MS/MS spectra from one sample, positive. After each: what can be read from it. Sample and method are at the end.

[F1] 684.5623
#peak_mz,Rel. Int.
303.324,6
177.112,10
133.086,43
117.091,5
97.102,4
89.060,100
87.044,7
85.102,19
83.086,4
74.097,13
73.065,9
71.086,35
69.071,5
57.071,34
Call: Assigned ions: 71.086 C5H11+, 57.071 C4H9+. [M+NH4]+ of C36H74O10; a weak lead is CCCCCCCCCCCCCCCCCCOCCOCCOCCOCCOCCOCCOCCOCCOCCO or something close to it. Class: Organooxygen compounds. RT 364 s.
Structure candidates for C36H74O10 [M+NH4]+, most likely first: 0.53 CCCCCCCCCCCCCCCCCCOCCOCCOCCOCCOCCOCCOCCOCCOCCO; 0.47 none of these

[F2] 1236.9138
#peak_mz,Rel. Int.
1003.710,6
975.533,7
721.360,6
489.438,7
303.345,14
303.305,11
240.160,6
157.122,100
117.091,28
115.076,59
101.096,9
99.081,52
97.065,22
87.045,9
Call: Small ions: 157.122 C9H17O2+, 117.091 C6H13O2+, 115.076 C6H11O2+, 99.081 C6H11O+, 97.065 C6H9O+. Formula: undetermined. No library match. RT 361 s.

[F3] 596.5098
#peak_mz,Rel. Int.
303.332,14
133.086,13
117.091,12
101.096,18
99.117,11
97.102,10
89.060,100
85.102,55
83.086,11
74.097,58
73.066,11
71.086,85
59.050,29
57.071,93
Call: Peaks explained: 71.086 C5H11+, 57.071 C4H9+. Tentative composition C32H70NO8+. Class: Organooxygen compounds. RT 359 s.

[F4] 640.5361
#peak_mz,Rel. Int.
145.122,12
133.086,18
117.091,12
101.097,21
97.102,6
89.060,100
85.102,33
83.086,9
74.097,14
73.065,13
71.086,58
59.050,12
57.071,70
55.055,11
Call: Main product ions: 85.102 C6H13+, 71.086 C5H11+, 57.071 C4H9+. [M+NH4]+ of C34H70O9; a weak lead is CCCCCCCCCCCCCCCCCCOCCOCCOCCOCCOCCOCCOCCOCCO or something close to it. Class: Organooxygen compounds. RT 358 s.
Structure candidates for C34H70O9 [M+NH4]+, most likely first: 0.60 CCCCCCCCCCCCCCCCCCOCCOCCOCCOCCOCCOCCOCCOCCO; 0.40 none of these

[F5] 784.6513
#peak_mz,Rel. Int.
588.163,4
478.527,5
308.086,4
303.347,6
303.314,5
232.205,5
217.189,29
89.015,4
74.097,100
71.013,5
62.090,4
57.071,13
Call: Small ions: 74.097 C4H12N+, 57.071 C4H9+. Formula: undetermined. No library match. RT 364 s.

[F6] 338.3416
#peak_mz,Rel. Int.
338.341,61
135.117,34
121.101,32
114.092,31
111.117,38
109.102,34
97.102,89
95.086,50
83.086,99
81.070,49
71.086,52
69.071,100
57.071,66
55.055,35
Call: Main product ions: 97.102 C7H13+, 83.086 C6H11+, 69.071 C5H9+, 57.071 C4H9+. C22H44NO+; most likely C22H43NO as [M+H]+. No structure assigned. Class: Fatty Acyls. RT 364 s.

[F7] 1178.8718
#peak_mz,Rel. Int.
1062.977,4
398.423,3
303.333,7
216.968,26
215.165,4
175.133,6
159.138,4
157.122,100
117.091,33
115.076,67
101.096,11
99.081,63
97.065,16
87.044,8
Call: Small ions: 157.122 C9H17O2+, 117.091 C6H13O2+, 115.076 C6H11O2+, 99.081 C6H11O+, 97.065 C6H9O+. Formula: undetermined. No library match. RT 355 s.

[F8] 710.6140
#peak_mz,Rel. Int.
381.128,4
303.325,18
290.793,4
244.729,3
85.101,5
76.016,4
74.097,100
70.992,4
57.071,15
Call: Small ions: 74.097 C4H12N+, 57.071 C4H9+. Formula: undetermined. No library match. RT 369 s.

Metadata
Species named by the depositors: Staphylococcus
Acquired on: Q Exactive HF
Preparation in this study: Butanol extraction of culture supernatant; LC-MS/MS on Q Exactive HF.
Title: Staphylococcus epidermidis antimicrobial peptides and heterologous BGC knockout
MassIVE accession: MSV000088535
